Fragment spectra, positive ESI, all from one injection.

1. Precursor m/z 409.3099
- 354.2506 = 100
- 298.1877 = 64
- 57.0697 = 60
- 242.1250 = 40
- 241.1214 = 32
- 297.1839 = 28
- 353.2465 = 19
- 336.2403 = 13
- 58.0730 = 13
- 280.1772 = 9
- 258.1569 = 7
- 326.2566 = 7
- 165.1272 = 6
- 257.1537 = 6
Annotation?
The ion is C28H41O2+. This scan alone may not settle the call. Much of the strong signal is not assigned to this ion. Eluted at 18.8 min.

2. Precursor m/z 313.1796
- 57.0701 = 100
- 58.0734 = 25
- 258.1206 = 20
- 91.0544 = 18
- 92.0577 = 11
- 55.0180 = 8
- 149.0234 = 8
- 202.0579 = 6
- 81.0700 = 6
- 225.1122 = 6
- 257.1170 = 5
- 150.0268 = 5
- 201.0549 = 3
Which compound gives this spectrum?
Ion formula probably C20H25O3+. Estimated probability 0.60. Eluted at 18.8 min.
Peaks:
- 55.0180 C3H3O+
- 57.0701 C4H9+
- 81.0700 C6H9+
- 91.0544 C7H7+
- 149.0234 C8H5O3+
- 257.1170 C16H17O3+ (C4H8 lost)
Chance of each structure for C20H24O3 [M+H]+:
- CC(C)(C)c1cc(C=C2C(=O)C=CC2=O)cc(C(C)(C)C)c1O, p=0.28
- CC(C)(C)c1cc(C2=CC(=O)C=CC2=O)cc(C(C)(C)C)c1O, p=0.09
- not listed, p=0.63

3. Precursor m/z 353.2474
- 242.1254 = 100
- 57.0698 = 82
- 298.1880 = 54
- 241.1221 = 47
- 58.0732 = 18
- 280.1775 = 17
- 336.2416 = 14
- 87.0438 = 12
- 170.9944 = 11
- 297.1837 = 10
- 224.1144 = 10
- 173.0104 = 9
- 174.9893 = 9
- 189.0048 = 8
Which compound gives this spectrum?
The ion is C24H33O2+. This scan alone may not settle the call. Much of the strong signal is not assigned to this ion. Eluted at 18.9 min.

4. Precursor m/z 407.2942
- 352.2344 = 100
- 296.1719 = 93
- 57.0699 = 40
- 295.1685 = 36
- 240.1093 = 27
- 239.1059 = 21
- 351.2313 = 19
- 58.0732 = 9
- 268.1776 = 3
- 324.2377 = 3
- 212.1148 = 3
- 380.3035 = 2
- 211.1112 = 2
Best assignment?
Ion formula probably C28H39O2+. This scan alone may not settle the call. Much of the strong signal is not assigned to this ion. Eluted at 18.9 min.

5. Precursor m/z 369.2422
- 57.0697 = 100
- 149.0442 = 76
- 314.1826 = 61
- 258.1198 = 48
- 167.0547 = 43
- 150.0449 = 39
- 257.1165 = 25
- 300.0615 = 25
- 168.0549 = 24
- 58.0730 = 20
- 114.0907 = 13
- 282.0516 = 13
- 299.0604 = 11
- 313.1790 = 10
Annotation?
Precursor loses C4H8 to 313.1790. By mass alone: 168.0549 C10H6N3+, 149.0442 C5H9O5+, 114.0907 C6H12NO+, 57.0697 C4H9+. Eluted at 18.9 min.

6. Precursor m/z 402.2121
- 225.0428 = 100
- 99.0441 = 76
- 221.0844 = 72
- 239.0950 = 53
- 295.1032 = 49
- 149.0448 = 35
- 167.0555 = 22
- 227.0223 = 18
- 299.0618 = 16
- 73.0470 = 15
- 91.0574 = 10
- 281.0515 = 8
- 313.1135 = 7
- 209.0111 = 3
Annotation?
Likely siloxane background ion. Estimated probability 0.95. Eluted at 18.9 min.

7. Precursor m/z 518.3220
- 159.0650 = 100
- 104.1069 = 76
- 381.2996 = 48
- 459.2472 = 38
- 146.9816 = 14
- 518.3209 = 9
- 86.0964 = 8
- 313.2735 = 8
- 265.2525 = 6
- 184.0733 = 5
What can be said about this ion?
Probably LPC 16:0, C24H50NO7P, as [M+Na]+. Estimated probability 0.75. Eluted at 18.9 min.
Peaks:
- 86.0964 C5H12N+
- 104.1069 C5H14NO+
- 146.9816 C2H5NaO4P+
- 159.0650 C7H11O4+
- 265.2525 C18H33O+
- 313.2735 C19H37O3+
- 381.2996 C23H41O4+
- 459.2472 C21H41NaO7P+ (C3H9N lost)
- 518.3209 C24H50NNaO7P+ precursor

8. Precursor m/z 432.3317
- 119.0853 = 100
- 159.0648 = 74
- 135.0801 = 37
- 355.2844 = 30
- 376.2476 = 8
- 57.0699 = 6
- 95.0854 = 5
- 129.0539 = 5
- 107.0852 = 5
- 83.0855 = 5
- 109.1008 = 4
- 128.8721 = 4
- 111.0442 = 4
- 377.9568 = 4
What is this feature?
Ion formula probably C23H46NO6+. Eluted at 18.9 min.
Peaks:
- 57.0699 C4H9+
- 83.0855 C6H11+
- 95.0854 C7H11+
- 107.0852 C8H11+
- 109.1008 C8H13+
- 119.0853 C9H11+
- 129.0539 C6H9O3+
- 135.0801 C9H11O+
- 159.0648 C7H11O4+
- 355.2844 C21H39O4+ (C2H7NO2 lost)

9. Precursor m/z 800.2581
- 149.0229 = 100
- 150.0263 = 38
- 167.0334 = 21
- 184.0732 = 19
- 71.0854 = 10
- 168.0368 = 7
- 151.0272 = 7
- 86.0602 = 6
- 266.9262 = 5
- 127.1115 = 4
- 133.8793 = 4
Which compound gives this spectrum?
By mass alone: 86.0602 C4H8NO+, 71.0854 C5H11+. Eluted at 19.0 min.

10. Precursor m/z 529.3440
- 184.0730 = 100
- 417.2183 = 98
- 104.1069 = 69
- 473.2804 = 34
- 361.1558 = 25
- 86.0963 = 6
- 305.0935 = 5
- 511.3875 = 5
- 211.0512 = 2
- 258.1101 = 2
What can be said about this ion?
Precursor loses C4H8 to 473.2804. By mass alone: 104.1069 C5H14NO+, 86.0963 C5H12N+. Commonly read as 104.1069 (choline), though other structures fit. Eluted at 19.0 min.

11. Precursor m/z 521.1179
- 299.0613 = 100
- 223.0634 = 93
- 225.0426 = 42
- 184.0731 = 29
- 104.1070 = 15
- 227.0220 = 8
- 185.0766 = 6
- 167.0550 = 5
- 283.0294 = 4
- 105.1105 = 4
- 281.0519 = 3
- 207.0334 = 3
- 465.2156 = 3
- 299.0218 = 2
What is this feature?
Likely siloxane background ion. Estimated probability 0.95. Eluted at 19.0 min.

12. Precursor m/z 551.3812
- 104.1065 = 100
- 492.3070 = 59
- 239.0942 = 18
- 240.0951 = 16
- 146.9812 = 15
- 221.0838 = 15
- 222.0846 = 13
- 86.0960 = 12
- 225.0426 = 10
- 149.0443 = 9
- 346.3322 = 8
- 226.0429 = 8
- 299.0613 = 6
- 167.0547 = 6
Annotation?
Precursor loses C3H9N to 492.3070. By mass alone: 149.0443 C5H9O5+, 104.1065 C5H14NO+, 86.0960 C5H12N+. Commonly read as 104.1065 (choline), though other structures fit. Eluted at 19.0 min.

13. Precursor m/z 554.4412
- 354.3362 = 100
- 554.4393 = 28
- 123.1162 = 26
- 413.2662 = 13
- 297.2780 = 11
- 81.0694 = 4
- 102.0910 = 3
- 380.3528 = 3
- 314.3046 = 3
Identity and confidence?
Ion formula probably C32H60NO6+. Estimated probability 0.57. Eluted at 19.0 min.
Peaks:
- 123.1162 C9H15+
- 297.2780 C19H37O2+
- 354.3362 C22H44NO2+
- 554.4393 C32H60NO6+ precursor

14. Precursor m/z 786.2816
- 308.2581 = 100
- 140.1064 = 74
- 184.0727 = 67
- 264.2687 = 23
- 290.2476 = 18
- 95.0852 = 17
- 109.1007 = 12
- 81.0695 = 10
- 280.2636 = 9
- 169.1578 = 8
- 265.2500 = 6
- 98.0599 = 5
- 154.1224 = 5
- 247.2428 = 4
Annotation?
By mass alone: 140.1064 C8H14NO+, 109.1007 C8H13+, 98.0599 C5H8NO+, 95.0852 C7H11+, 81.0695 C6H9+. Eluted at 19.0 min.

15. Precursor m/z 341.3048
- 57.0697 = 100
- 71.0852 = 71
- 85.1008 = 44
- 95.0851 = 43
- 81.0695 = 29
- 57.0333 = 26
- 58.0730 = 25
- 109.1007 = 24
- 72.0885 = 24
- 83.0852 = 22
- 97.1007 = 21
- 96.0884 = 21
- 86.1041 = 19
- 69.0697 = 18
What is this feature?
Tentatively the lipid MG 18:0 (C21H42O4, [M+H-H2O]+). Estimated probability 0.70. Eluted at 19.0 min.
Peaks:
- 57.0333 C3H5O+
- 57.0697 C4H9+
- 69.0697 C5H9+
- 71.0852 C5H11+
- 81.0695 C6H9+
- 83.0852 C6H11+
- 85.1008 C6H13+
- 95.0851 C7H11+
- 97.1007 C7H13+
- 109.1007 C8H13+

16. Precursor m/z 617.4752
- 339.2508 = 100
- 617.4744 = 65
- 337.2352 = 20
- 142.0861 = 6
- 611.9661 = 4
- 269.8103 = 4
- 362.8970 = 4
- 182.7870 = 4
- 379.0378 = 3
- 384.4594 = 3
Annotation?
Ion formula probably C36H66NaO6+. This scan alone may not settle the call. Estimated probability 0.69. Eluted at 19.1 min.

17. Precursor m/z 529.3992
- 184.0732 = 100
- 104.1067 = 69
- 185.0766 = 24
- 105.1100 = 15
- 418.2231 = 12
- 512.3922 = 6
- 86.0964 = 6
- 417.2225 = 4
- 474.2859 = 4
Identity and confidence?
By mass alone: 104.1067 C5H14NO+, 86.0964 C5H12N+. Commonly read as 104.1067 (choline), though other structures fit. Eluted at 19.1 min.

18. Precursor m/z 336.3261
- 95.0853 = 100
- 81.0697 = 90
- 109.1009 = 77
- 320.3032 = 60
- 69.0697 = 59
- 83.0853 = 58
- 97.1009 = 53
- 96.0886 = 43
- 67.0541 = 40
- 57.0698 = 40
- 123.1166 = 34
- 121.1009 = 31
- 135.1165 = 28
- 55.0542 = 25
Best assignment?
Tentatively the lipid FA 22:2 amide (C22H41NO, [M+H]+). This scan alone may not settle the call. Estimated probability 0.66. Eluted at 19.1 min.
Peaks:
- 55.0542 C4H7+
- 57.0698 C4H9+
- 67.0541 C5H7+
- 69.0697 C5H9+
- 81.0697 C6H9+
- 83.0853 C6H11+
- 95.0853 C7H11+
- 97.1009 C7H13+
- 109.1009 C8H13+
- 121.1009 C9H13+
- 123.1166 C9H15+
- 135.1165 C10H15+

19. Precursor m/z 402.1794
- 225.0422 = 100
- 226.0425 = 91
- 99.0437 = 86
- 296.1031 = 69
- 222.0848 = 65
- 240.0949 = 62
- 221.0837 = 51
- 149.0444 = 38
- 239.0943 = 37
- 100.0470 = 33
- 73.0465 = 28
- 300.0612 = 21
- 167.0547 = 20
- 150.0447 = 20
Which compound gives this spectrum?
By mass alone: 149.0444 C5H9O5+, 99.0437 C5H7O2+. Eluted at 19.1 min.

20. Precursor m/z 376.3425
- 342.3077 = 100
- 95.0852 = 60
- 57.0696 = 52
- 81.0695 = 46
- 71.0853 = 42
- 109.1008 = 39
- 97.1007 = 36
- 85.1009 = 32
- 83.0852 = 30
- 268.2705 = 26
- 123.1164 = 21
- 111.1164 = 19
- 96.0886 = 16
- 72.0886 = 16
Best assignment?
The ion is C21H46NO4+. Estimated probability 1.00. Eluted at 19.1 min.
Peaks:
- 57.0696 C4H9+
- 71.0853 C5H11+
- 81.0695 C6H9+
- 83.0852 C6H11+
- 85.1009 C6H13+
- 95.0852 C7H11+
- 97.1007 C7H13+
- 109.1008 C8H13+
- 111.1164 C8H15+
- 123.1164 C9H15+

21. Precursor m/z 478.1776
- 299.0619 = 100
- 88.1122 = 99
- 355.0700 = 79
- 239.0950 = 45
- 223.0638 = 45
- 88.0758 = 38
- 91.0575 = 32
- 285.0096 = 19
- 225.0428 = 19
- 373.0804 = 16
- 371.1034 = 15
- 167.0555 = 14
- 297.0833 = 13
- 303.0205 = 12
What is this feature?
Likely siloxane background ion. Estimated probability 0.95. Eluted at 19.1 min.

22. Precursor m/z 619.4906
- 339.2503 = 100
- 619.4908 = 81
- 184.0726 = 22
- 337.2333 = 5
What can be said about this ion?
Ion formula probably C36H68NaO6+. Estimated probability 0.71. Eluted at 19.1 min.
Peaks:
- 184.0726 C9H12O4+•
- 337.2333 C18H34NaO4+
- 339.2503 C18H36NaO4+
- 619.4908 C36H68NaO6+ precursor

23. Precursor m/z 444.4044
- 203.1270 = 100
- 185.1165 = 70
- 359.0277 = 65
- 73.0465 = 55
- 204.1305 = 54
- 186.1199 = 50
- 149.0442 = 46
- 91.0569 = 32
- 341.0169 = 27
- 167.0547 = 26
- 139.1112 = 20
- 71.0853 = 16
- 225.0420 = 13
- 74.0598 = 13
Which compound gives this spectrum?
C26H54NO4+; most likely C26H50O4 as [M+NH4]+. No structure assigned. Much of the strong signal is not assigned to this ion. Eluted at 19.1 min.

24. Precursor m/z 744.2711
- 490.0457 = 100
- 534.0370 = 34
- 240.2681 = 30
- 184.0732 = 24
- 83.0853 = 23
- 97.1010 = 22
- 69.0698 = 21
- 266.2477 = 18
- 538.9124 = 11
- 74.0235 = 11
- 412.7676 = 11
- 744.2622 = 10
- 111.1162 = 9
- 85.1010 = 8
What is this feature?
Ion formula probably C33H46NO18+. This scan alone may not settle the call. Estimated probability 0.79. Eluted at 19.1 min.
Peaks:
- 69.0698 C5H9+
- 83.0853 C6H11+
- 85.1010 C6H13+
- 97.1010 C7H13+
- 111.1162 C8H15+
- 184.0732 C9H12O4+•
- 240.2681 C16H34N+
- 266.2477 C17H32NO+
- 490.0457 C17H16NO16+
- 744.2622 C33H46NO18+ precursor

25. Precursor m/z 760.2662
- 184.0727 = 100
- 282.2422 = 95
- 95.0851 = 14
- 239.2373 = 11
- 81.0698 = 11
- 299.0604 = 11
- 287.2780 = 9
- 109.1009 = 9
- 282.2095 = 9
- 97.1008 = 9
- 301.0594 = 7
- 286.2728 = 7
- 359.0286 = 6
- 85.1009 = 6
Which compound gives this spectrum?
By mass alone: 109.1009 C8H13+, 97.1008 C7H13+, 95.0851 C7H11+, 85.1009 C6H13+, 81.0698 C6H9+. Eluted at 19.2 min.

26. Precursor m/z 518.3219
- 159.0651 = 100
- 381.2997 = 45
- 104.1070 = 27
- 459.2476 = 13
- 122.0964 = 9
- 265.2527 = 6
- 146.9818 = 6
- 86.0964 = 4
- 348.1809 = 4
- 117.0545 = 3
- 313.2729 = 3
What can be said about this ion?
Probably LPC 16:0, C24H50NO7P, as [M+Na]+. Estimated probability 0.75. Eluted at 19.2 min.
Peaks:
- 104.1070 C5H14NO+
- 122.0964 C8H12N+
- 146.9818 C2H5NaO4P+
- 159.0651 C7H11O4+
- 265.2527 C18H33O+
- 381.2997 C23H41O4+
- 459.2476 C21H41NaO7P+ (C3H9N lost)

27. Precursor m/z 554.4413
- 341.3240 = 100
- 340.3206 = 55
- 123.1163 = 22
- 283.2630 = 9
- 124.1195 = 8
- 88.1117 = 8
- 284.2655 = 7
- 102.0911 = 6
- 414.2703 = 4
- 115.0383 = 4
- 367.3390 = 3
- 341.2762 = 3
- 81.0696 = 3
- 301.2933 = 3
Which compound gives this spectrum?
The ion is C32H60NO6+. Eluted at 19.2 min.

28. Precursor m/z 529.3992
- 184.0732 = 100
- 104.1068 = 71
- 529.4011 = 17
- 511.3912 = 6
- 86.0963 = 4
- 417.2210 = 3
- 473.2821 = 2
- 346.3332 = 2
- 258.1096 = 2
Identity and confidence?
By mass alone: 104.1068 C5H14NO+. Commonly read as 104.1068 (choline), though other structures fit. Tentative formulas, best first: C25H58N2O7P+ (83% of fragment height). Eluted at 19.3 min.

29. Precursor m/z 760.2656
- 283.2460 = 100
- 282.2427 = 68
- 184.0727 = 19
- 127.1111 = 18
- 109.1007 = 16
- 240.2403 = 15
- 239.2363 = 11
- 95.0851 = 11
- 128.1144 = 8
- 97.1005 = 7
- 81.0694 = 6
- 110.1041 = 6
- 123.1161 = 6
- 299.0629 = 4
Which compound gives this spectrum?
By mass alone: 127.1111 C8H15O+, 123.1161 C9H15+, 109.1007 C8H13+, 97.1005 C7H13+, 95.0851 C7H11+, 81.0694 C6H9+. Eluted at 19.3 min.

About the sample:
Species: Homo sapiens
Acquired on: Orbitrap Eclipse
Preparation in this study: NIST SRM 1950 plasma lipid extract, capillary nanoLC, nanoelectrospray, Orbitrap Eclipse; data-dependent MS/MS acquired in Orbitrap or linear ion trap.
Run details: material: plasma (NIST SRM 1950 reference material)
Project: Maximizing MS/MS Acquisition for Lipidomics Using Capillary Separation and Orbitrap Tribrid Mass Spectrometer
